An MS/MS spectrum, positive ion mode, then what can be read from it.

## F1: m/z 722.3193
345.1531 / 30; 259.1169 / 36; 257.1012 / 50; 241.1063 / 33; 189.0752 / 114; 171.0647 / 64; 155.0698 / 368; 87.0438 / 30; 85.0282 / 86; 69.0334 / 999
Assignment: By mass alone: 155.0698 C8H11O3+, 85.0282 C4H5O2+, 69.0334 C4H5O+. tR 5.8 min.

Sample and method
Sample origin: Alternaria
MS platform: Q Exactive
Run details: extract: ethyl acetate; material: fungal culture extract; method: C18 reverse phase, positive ESI, Q Exactive; time: 3 weeks
Data set: Chemical and Genetic Fungal Diversity
Keywords: LCMS, ALTERNARIA
